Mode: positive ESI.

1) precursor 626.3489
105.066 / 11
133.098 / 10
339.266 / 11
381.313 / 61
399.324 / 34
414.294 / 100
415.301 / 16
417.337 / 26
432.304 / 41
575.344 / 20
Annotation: Ion formula probably C32H52NO11+. tR 638 s.
Peaks: 417.337 C27H45O3+ | 399.324 C27H43O2+ | 381.313 C27H41O+ | 339.266 C24H35O+

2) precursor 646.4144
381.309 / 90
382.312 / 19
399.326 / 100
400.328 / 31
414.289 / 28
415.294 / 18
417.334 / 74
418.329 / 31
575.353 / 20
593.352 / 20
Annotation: Ion formula probably C33H60NO11+. tR 640 s.

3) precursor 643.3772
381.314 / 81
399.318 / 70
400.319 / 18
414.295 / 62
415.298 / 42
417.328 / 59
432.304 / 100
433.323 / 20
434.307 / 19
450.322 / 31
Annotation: Ion C32H55N2O11+, likely [M+NH4]+ of C32H51NO11; structure open. tR 643 s.
Peaks: 450.322 C26H44NO5+ | 399.318 C22H43N2O4+ | 381.314 C27H41O+
Possible structures for C32H51NO11 [M+NH4]+ (probability): Glycochenodeoxycholic acid 3-glucuronide, CC(CCC(=O)NCC(=O)O)C1CCC2C3C(O)CC4CC(OC5OC(C(=O)O)C(O)C(O)C5O)CCC4(C)C3CCC12C: 30% | CC(CCC(=O)NCC(=O)O)C1CCC2C3CCC4CC(OC5OC(C(=O)O)C(O)C(O)C5O)CCC4(C)C3CC(O)C12C (in silico): 3% | not listed: 67%

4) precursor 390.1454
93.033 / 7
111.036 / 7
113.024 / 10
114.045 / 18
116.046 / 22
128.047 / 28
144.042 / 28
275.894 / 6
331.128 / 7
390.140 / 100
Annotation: By mass alone: 113.024 C5H5O3+. tR 646 s.

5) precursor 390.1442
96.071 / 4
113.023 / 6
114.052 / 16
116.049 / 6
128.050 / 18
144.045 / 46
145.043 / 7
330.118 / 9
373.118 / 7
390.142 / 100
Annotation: Mass differences fit NH3 to 373.118. By mass alone: 113.023 C5H5O3+. tR 650 s.

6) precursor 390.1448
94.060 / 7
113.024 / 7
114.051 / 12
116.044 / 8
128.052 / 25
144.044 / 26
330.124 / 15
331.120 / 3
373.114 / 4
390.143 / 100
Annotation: Mass differences fit C2H4O2 to 330.124. By mass alone: 113.024 C5H5O3+. tR 653 s.

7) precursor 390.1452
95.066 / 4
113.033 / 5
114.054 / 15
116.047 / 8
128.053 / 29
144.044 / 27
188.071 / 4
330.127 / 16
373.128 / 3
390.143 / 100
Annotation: Ion formula probably C19H24N3O4S+. tR 654 s.
Peaks: 390.143 C19H24N3O4S+ (precursor) | 330.127 C17H20N3O2S+ | 188.071 C11H10NO2+ | 144.044 C9H6NO+ | 128.053 C6H10NS+ | 114.054 C5H8NO2+ | 113.033 C4H5N2O2+
Possible structures for C19H23N3O4S [M+H]+ (probability): COC(=O)C1NC(CNC(=O)c2c(-c3ccccc3)noc2C)SC1(C)C (in silico): 11% | COC(=O)C(Cc1c[nH]c2ccccc12)NC(=O)C1CSC(C)(C)N1C=O: 5% | not listed: 84%

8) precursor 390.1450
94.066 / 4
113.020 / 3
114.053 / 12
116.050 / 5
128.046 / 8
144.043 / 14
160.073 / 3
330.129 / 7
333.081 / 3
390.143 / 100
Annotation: By mass alone: 94.066 C6H8N+. tR 657 s.

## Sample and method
Species: Homo sapiens
Mass spectrometer: micrOTOF-Q II
This injection: extract: acetonitrile-methanol (1:1); clinical group: COVID-19 (SARS-CoV-2), hospitalized; method: reverse phase C18, ESI positive, micrOTOF-Q II; material: blood
Dataset: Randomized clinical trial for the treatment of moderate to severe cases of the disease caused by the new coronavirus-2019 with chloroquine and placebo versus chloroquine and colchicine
